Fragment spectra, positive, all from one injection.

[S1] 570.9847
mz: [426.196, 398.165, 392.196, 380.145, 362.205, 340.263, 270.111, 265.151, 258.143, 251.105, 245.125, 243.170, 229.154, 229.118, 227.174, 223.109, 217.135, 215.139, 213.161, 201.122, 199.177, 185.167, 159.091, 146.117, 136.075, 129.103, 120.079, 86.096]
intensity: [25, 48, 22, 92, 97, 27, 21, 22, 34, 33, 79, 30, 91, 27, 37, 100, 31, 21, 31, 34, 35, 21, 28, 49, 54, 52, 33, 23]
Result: Low-mass fragments fit 146.117 C7H16NO2+, 86.096 C5H12N+. Often a marker: 86.096 (leucine or isoleucine immonium); isomers are possible. Observed at 4.3 min.

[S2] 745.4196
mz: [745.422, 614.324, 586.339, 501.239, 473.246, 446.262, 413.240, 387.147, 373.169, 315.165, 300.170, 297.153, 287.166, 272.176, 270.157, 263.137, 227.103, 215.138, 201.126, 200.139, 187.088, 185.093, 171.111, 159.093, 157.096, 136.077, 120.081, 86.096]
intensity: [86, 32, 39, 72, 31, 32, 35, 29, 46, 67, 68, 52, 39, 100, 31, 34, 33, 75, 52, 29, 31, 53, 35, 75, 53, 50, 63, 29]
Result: Low-mass fragments fit 157.096 C7H13N2O2+, 120.081 C8H10N+, 86.096 C5H12N+. Often a marker: 120.081 (phenylalanine immonium), 86.096 (leucine or isoleucine immonium); isomers are possible. Observed at 4.3 min.

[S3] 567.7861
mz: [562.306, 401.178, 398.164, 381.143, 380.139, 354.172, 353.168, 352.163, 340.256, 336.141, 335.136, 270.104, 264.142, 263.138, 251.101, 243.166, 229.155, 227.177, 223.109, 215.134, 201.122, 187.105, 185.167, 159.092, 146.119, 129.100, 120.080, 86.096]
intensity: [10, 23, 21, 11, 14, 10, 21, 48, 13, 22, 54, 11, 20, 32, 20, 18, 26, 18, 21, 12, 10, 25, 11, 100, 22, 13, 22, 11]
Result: Low-mass fragments fit 159.092 C10H11N2+, 120.080 C8H10N+. Often a marker: 159.092 (tryptophan immonium), 120.080 (phenylalanine immonium); isomers are possible. Observed at 4.3 min.

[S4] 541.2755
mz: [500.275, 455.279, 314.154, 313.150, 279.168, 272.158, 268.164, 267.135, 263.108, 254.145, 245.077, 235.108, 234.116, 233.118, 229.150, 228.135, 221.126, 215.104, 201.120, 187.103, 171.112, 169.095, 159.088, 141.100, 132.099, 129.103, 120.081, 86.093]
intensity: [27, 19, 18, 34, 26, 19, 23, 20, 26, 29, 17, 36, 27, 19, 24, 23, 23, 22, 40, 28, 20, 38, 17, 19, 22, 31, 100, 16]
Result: Low-mass fragments fit 171.112 C8H15N2O2+. Observed at 4.4 min.

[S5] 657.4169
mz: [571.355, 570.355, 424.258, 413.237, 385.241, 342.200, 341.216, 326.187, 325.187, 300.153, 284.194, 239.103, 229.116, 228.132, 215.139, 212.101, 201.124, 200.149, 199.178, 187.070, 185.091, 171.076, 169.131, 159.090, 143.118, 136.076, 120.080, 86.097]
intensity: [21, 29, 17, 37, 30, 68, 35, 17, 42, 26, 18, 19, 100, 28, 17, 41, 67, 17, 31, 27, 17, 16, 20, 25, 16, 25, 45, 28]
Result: Ion formula probably C31H57N6O9+. Confidence 0.58. Observed at 4.4 min.
Candidates for C31H56N6O9 [M+H]+, with the chance of each: CCC(C)C(NC(=O)C(C)NC(=O)C(CC(C)C)NC(=O)C(CC(C)C)NC(=O)C(CC(=O)O)NC(=O)C(N)CC(C)C)C(=O)O (0.22); CCC(C)C(N)C(=O)NC(CC(=O)O)C(=O)NC(C(=O)NC(C)C(=O)NC(C(=O)NC(CC(C)C)C(=O)O)C(C)CC)C(C)CC (in silico) (0.04); none of these (0.74)
Peak formulas, by exact mass: 86.097 C5H12N+; 120.080 C8H10N+; 136.076 C8H10NO+; 143.118 C7H15N2O+; 171.076 C7H11N2O3+; 185.091 C8H13N2O3+; 187.070 C7H11N2O4+; 201.124 C9H17N2O3+; 212.101 C7H12N6O2+•; 215.139 C10H19N2O3+; 228.132 C8H16N6O2+•; 229.116 C8H15N5O3+•; 239.103 C12H11N6+; 284.194 C12H24N6O2+•; 300.153 C11H20N6O4+•; 325.187 C15H25N4O4+; 341.216 C15H33O8+; 342.200 C14H26N6O4+•; 413.237 C19H33N4O6+; 571.355 C27H49N5O8+•

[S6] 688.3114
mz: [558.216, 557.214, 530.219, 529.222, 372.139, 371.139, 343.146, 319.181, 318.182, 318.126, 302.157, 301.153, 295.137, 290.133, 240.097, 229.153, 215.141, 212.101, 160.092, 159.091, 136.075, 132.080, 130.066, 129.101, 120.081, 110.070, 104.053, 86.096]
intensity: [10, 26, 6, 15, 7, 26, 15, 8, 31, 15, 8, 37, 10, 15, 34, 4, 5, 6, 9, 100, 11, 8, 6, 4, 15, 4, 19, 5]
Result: Low-mass fragments fit 159.091 C10H11N2+, 132.080 C9H10N+, 86.096 C5H12N+. Often a marker: 159.091 (tryptophan immonium); isomers are possible. Observed at 4.4 min.

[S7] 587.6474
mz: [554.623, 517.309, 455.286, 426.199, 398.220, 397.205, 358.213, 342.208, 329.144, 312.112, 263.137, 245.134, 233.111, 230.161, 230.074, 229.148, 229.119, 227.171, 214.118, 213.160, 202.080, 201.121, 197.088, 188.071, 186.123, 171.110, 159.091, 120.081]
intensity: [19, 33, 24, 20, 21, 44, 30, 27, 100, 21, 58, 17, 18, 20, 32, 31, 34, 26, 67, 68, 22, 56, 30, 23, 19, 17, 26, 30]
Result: Low-mass fragments fit 159.091 C10H11N2+, 120.081 C8H10N+. Often a marker: 159.091 (tryptophan immonium), 120.081 (phenylalanine immonium); isomers are possible. Observed at 4.5 min.

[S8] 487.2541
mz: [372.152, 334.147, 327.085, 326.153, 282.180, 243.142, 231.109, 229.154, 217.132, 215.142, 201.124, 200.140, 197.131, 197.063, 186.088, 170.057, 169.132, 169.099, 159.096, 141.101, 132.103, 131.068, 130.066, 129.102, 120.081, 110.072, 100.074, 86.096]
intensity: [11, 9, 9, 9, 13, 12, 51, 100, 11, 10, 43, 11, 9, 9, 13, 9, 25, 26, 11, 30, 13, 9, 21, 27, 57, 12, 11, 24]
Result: Ion formula probably C25H35N4O6+. Confidence 0.57. Observed at 4.5 min.
Peak formulas, by exact mass: 86.096 C5H12N+; 120.081 C8H10N+; 129.102 C6H13N2O+; 130.066 C9H8N+; 141.101 C7H13N2O+; 200.140 C9H18N3O2+; 201.124 C9H17N2O3+; 215.142 C15H19O+; 217.132 C13H17N2O+; 229.154 C11H21N2O3+; 282.180 C14H24N3O3+; 326.153 C23H20NO+; 327.085 C18H15O6+

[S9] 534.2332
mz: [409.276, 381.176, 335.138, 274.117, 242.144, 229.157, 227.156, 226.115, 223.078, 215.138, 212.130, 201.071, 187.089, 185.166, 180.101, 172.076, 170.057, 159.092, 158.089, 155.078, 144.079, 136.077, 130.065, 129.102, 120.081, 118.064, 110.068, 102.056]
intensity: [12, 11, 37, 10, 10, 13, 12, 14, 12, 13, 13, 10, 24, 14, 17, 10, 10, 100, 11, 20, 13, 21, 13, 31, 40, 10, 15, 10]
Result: Ion formula probably C28H32N5O6+. Confidence 0.62. Observed at 4.5 min.
Peak formulas, by exact mass: 118.064 C8H8N+; 120.081 C8H10N+; 129.102 C6H13N2O+; 130.065 C9H8N+; 180.101 C10H14NO2+; 212.130 C14H16N2+•; 215.138 C10H19N2O3+; 229.157 C14H19N3+•; 274.117 C14H16N3O3+; 335.138 C20H19N2O3+; 381.176 C17H25N4O6+

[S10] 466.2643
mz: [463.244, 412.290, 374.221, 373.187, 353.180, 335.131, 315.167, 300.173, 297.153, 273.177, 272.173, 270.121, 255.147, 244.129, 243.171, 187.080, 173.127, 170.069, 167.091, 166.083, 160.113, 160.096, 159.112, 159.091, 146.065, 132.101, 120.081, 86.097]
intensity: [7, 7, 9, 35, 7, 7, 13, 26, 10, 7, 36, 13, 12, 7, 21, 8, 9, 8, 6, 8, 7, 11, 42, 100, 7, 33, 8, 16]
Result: Low-mass fragments fit 167.091 C6H15O5+, 159.112 C7H15N2O2+, 159.091 C10H11N2+, 132.101 C6H14NO2+, 86.097 C5H12N+. Often a marker: 159.091 (tryptophan immonium), 86.097 (leucine or isoleucine immonium); isomers are possible. Observed at 4.5 min.

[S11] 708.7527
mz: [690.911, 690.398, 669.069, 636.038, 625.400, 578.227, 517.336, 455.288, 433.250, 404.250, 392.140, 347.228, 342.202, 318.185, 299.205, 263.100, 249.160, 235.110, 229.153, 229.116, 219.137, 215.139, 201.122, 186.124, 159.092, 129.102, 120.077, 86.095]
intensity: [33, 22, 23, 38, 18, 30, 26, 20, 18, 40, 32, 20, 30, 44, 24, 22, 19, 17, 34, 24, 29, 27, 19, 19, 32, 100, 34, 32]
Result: Low-mass fragments fit 159.092 C10H11N2+, 129.102 C6H13N2O+. Often a marker: 159.092 (tryptophan immonium); isomers are possible. Observed at 4.5 min.

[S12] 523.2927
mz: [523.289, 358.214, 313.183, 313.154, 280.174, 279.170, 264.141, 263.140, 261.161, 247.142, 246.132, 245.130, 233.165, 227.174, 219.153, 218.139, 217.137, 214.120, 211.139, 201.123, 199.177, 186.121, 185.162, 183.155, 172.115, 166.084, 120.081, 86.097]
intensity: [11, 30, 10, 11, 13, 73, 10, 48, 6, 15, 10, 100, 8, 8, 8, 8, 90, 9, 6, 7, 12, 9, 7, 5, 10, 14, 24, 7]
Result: C26H43N4O5S+; most likely C26H42N4O5S as [M+H]+. No structure assigned. Confidence 0.85. Observed at 4.5 min.
Peak formulas, by exact mass: 86.097 C5H12N+; 120.081 C8H10N+; 166.084 C7H10N4O+•; 172.115 C9H18NS+; 201.123 C9H17N2O3+; 211.139 C6H19N4O4+; 217.137 C10H21N2OS+; 227.174 C12H23N2O2+; 245.130 C11H21N2O2S+; 263.140 C17H17N3+•; 279.170 C15H23N2O3+; 313.183 C17H29O3S+; 523.289 C26H43N4O5S+ (precursor)

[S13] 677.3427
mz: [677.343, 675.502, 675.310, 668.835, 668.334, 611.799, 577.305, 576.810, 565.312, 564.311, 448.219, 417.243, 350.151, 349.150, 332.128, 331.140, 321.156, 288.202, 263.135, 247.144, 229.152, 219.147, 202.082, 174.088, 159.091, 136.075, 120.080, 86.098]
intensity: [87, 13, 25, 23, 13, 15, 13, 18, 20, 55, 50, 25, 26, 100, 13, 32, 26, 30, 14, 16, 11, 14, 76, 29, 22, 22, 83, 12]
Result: Low-mass fragments fit 159.091 C10H11N2+, 136.075 C8H10NO+, 120.080 C8H10N+. Often a marker: 159.091 (tryptophan immonium), 136.075 (tyrosine immonium), 120.080 (phenylalanine immonium); isomers are possible. Observed at 4.6 min.

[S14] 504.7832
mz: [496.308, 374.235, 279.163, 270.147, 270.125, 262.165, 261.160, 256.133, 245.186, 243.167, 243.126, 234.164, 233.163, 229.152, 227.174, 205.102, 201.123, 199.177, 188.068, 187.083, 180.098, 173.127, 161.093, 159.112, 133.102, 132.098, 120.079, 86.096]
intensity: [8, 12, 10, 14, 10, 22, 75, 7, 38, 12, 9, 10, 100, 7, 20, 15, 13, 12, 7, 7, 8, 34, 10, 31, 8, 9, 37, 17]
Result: Low-mass fragments fit 159.112 C7H15N2O2+. Observed at 4.6 min.

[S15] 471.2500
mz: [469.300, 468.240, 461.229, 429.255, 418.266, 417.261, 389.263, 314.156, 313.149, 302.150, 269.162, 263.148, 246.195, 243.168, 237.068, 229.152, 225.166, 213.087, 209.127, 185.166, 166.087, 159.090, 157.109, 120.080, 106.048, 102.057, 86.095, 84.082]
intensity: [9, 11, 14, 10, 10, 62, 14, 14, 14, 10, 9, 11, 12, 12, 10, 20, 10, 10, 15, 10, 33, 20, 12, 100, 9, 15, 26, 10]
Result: Low-mass fragments fit 120.080 C8H10N+. Often a marker: 120.080 (phenylalanine immonium); isomers are possible. Observed at 4.6 min.

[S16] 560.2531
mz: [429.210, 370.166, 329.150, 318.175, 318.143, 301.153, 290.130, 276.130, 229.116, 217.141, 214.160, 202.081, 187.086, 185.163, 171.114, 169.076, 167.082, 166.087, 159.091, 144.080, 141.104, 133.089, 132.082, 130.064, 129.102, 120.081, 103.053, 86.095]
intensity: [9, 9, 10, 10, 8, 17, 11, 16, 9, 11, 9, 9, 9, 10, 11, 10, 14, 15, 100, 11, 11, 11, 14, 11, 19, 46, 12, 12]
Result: Ion formula probably C27H38N5O6S+. This scan alone may not settle the call. Confidence 0.73. Observed at 4.6 min.
Peak formulas, by exact mass: 103.053 C8H7+; 120.081 C8H10N+; 129.102 C6H13N2O+; 130.064 C9H8N+; 144.080 C10H10N+; 159.091 C10H11N2+; 166.087 C9H12NO2+; 167.082 C8H11N2O2+; 169.076 C11H9N2+; 187.086 C11H11N2O+; 202.081 C7H12N3O4+; 290.130 C15H20N3OS+; 318.175 C16H24N5S+; 429.210 C26H29N4S+

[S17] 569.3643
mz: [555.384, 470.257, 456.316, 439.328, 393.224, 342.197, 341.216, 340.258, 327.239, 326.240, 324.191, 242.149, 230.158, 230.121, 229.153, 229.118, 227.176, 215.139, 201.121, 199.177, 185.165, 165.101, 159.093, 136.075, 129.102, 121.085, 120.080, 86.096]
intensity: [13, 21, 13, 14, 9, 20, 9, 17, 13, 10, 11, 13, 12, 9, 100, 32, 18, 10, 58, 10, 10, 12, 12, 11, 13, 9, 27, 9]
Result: C27H49N6O7+; most likely C27H48N6O7 as [M+H]+. No structure assigned. This scan alone may not settle the call. Confidence 0.77. Observed at 4.6 min.
Peak formulas, by exact mass: 86.096 C5H12N+; 120.080 C8H10N+; 129.102 C6H13N2O+; 136.075 C8H10NO+; 185.165 C10H21N2O+; 215.139 C10H19N2O3+; 242.149 C11H20N3O3+; 324.191 C16H26N3O4+; 340.258 C18H34N3O3+; 342.197 C11H28N5O7+; 393.224 C18H29N6O4+; 439.328 C23H43N4O4+; 456.316 C22H42N5O5+

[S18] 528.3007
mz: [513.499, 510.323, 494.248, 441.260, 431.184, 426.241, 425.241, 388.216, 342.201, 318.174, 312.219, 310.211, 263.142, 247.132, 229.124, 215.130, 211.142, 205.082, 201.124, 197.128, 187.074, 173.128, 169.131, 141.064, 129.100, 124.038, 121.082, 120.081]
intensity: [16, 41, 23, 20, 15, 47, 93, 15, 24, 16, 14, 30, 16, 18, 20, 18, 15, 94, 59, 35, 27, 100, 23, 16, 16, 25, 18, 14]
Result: Low-mass fragments fit 173.128 C8H17N2O2+, 120.081 C8H10N+. Observed at 4.7 min.

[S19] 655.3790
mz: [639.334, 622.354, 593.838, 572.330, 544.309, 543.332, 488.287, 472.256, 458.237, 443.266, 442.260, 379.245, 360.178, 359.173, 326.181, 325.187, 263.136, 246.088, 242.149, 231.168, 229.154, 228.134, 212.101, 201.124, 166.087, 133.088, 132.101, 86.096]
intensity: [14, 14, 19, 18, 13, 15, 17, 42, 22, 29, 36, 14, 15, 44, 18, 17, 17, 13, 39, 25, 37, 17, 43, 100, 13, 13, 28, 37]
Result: Low-mass fragments fit 132.101 C6H14NO2+, 86.096 C5H12N+. Often a marker: 86.096 (leucine or isoleucine immonium); isomers are possible. Observed at 4.8 min.

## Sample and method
Sample origin: Homo sapiens
Acquired on: maXis
Method: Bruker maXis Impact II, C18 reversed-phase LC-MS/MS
Material: sputum
Clinical group: cystic fibrosis
Extract: ethyl acetate and methanol
Project: Longitudinal CF Sputum Samples
